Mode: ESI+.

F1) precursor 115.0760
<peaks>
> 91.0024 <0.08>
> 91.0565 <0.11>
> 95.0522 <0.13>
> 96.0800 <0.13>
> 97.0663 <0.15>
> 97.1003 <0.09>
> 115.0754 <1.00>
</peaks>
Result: Ion formula probably C6H11O2+. This scan alone may not settle the call. Observed at 2.2 min.

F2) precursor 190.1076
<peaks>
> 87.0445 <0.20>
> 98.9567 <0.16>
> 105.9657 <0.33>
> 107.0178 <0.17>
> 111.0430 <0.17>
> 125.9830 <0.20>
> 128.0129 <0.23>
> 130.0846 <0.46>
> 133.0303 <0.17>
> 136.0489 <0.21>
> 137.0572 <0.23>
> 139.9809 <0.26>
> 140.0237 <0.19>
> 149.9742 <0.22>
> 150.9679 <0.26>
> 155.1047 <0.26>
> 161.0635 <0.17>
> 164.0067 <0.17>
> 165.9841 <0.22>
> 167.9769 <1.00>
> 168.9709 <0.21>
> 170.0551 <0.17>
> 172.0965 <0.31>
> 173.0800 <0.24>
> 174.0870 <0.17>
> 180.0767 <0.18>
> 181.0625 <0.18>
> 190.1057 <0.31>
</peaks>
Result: Ion formula probably C8H16NO4+. Some main peaks are unassigned, so the spectrum may be mixed. Observed at 2.0 min.

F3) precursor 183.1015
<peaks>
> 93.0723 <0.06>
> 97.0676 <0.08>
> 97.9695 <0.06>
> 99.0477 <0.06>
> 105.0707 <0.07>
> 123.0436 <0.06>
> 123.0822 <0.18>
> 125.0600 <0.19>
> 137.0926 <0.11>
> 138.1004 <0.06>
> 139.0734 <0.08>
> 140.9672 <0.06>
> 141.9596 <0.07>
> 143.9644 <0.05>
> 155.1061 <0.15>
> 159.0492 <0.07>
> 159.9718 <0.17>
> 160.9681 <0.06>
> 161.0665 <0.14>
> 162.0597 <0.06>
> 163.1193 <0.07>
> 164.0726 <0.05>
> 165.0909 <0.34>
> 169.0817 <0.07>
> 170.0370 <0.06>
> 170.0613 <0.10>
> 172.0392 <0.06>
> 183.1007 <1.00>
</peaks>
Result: Ion formula C10H15O3+; adduct and structure open. Observed at 2.2 min.

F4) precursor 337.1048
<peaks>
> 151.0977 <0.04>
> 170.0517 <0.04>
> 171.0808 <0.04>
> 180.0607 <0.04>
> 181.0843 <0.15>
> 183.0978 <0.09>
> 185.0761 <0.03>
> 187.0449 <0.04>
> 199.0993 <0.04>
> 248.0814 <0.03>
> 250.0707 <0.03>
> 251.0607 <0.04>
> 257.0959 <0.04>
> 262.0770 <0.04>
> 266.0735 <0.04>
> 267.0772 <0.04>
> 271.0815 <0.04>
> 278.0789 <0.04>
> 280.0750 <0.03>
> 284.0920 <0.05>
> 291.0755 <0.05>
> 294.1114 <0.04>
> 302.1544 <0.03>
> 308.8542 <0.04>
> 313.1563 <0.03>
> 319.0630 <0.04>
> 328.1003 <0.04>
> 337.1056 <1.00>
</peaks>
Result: Ion formula probably C18H18NaO5+. This ion alone may not settle the call. Observed at 1.9 min.

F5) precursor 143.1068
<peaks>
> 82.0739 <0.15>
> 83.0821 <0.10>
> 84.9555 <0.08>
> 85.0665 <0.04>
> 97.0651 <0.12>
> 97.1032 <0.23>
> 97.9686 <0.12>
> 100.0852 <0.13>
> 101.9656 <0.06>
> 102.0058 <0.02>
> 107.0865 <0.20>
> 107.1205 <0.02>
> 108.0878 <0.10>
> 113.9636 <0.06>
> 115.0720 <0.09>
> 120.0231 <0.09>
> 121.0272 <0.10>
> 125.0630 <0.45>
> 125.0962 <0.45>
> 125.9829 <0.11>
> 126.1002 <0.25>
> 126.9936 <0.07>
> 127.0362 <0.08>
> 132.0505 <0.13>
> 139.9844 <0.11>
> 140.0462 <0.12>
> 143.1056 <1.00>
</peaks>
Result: Ion formula C8H15O2+; adduct and structure open. Observed at 2.1 min.

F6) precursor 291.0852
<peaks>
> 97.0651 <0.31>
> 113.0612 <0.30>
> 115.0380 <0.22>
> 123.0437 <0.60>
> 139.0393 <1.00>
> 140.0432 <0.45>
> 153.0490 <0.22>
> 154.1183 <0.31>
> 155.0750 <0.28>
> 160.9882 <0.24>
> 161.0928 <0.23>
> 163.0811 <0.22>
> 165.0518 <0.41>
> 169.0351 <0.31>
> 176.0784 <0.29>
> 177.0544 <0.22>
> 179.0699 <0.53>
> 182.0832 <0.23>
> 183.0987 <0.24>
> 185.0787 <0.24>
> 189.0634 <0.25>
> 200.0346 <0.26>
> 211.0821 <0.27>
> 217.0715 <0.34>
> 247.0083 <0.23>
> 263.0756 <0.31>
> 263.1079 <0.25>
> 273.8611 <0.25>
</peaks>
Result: By mass alone: 113.0612 C6H9O2+. Observed at 2.1 min.

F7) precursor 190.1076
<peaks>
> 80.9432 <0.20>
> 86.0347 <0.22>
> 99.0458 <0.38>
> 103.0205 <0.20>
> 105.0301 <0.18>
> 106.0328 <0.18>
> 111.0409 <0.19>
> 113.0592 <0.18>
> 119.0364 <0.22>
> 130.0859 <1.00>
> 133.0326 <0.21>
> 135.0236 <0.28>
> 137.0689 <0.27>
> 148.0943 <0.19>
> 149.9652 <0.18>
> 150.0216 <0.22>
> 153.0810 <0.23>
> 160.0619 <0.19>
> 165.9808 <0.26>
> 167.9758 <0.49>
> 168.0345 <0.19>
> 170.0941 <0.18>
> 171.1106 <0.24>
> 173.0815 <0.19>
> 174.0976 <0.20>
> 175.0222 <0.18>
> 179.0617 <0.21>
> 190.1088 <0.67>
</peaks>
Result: Ion formula probably C8H16NO4+. Some main peaks are unassigned, so the spectrum may be mixed. Observed at 1.9 min.

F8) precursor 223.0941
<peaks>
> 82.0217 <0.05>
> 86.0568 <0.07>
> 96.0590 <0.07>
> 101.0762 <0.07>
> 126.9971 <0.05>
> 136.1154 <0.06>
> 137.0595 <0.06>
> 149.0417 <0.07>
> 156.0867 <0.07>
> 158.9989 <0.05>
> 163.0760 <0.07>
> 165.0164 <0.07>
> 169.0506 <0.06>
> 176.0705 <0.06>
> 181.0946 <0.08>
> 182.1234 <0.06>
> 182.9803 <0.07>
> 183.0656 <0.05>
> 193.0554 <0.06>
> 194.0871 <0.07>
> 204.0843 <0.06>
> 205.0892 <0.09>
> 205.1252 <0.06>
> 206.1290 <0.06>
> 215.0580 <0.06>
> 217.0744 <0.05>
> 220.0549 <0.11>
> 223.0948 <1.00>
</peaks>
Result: Ion formula probably C10H16NaO4+. This ion alone may not settle the call. Observed at 2.2 min.

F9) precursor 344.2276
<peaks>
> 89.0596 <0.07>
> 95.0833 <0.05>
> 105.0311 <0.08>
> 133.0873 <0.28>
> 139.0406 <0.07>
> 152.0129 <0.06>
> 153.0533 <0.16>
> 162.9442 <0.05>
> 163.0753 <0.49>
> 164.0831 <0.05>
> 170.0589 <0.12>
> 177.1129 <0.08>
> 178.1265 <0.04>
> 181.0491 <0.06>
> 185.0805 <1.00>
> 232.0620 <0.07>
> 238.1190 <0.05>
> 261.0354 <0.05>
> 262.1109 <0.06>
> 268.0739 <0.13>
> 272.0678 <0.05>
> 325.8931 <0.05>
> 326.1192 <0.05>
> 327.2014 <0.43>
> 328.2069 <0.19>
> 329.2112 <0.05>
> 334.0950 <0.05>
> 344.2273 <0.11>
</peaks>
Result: [M+NH4]+ of C14H30O8, probably heptaethylene glycol, OCCOCCOCCOCCOCCOCCOCCO. This scan alone may not settle the call. Confidence 0.82. Observed at 2.4 min.
Assigned peaks: 89.0596 = C4H9O2+ (piece *CCOCCO); 133.0873 = C6H13O3+ (piece *CCOCCOCCO); 139.0406 = C7H7O3+; 153.0533 = C8H9O3+; 163.0753 = C10H11O2+; 177.1129 = C8H17O4+ (piece *CCOCCOCCOCCO); 185.0805 = C9H13O4+; 327.2014 = C14H31O8+; 344.2273 = precursor
Possible structures for C14H30O8 [M+NH4]+ (probability): heptaethylene glycol, OCCOCCOCCOCCOCCOCCOCCO 0.82; none of these 0.18

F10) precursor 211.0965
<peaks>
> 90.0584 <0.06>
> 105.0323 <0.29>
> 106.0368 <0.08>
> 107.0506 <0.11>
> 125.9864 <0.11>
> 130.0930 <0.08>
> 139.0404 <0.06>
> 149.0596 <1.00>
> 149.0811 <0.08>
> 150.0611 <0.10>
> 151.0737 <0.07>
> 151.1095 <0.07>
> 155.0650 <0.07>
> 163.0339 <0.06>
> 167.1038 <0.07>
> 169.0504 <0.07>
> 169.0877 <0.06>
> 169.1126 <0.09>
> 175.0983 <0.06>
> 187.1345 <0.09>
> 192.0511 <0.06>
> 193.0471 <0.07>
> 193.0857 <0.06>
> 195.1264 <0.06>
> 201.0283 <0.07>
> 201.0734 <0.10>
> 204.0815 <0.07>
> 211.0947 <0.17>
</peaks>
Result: Likely formula C11H14O4 ([M+H]+, ion C11H15O4+). Confidence 0.82. Observed at 2.0 min.
Assigned peaks: 105.0323 = C7H5O+; 107.0506 = C7H7O+; 139.0404 = C7H7O3+; 149.0596 = C9H9O2+; 169.0504 = C8H9O4+; 169.0877 = C9H13O3+; 193.0857 = C11H13O3+; 211.0947 = precursor
Possible structures for C11H14O4 [M+H]+ (probability): 2-(2-Hydroxyethoxy)ethyl benzoate, O=C(OCCOCCO)c1ccccc1 0.20; none of these 0.80

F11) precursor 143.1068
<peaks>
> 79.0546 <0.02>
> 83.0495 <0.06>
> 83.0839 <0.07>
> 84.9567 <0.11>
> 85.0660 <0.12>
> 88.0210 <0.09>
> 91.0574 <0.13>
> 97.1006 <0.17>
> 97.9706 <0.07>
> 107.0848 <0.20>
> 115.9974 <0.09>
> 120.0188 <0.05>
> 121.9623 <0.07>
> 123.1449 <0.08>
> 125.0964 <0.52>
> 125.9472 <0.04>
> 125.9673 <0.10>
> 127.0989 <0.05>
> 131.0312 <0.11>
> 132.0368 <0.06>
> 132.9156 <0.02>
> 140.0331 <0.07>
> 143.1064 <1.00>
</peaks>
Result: Ion formula C8H15O2+; adduct and structure open. Observed at 2.0 min.

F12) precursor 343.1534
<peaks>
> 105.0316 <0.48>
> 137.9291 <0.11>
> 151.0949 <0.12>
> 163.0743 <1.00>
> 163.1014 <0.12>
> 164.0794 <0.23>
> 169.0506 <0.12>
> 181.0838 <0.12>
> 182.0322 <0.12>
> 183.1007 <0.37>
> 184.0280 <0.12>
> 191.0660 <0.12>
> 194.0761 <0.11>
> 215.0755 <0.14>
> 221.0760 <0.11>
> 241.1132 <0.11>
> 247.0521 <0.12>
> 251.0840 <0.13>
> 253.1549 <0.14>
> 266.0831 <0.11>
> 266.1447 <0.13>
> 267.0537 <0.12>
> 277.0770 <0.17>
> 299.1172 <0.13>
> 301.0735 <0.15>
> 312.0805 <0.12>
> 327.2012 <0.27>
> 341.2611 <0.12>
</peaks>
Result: Ion formula C20H23O5+; adduct and structure open. This scan alone may not settle the call. Some main peaks are unassigned, so the spectrum may be mixed. Observed at 2.1 min.

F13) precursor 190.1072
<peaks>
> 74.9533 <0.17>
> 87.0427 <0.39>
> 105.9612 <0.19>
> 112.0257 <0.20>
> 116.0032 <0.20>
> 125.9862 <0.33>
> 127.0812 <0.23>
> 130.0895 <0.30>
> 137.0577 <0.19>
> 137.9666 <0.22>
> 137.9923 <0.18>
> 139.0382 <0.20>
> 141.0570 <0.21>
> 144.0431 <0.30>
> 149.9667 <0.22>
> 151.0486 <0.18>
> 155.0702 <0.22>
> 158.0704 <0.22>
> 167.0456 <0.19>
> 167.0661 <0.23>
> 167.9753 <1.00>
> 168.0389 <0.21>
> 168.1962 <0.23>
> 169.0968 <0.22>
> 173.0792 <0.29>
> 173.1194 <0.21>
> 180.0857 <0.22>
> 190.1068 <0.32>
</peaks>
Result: Ion formula probably C8H16NO4+. Some main peaks are unassigned, so the spectrum may be mixed. Observed at 1.9 min.

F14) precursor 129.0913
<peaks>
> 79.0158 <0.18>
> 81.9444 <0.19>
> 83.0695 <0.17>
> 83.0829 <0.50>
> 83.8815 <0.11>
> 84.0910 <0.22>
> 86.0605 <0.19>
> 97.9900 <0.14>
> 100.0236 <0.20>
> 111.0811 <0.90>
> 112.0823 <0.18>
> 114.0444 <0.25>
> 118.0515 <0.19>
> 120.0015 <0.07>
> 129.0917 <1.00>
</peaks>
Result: Likely formula C7H12O2 ([M+H]+, ion C7H13O2+). Observed at 2.3 min.

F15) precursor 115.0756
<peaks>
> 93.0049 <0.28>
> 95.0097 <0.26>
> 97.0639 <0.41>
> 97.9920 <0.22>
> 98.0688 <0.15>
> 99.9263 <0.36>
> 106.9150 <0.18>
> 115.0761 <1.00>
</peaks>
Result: Likely formula C6H10O2 ([M+H]+, ion C6H11O2+). Observed at 2.3 min.

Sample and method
Species: Homo sapiens
Mass spectrometer: maXis (Bruker Daltonics maXis series)
Preparation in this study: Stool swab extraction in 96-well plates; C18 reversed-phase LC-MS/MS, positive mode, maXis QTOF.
Material: human stool
Project: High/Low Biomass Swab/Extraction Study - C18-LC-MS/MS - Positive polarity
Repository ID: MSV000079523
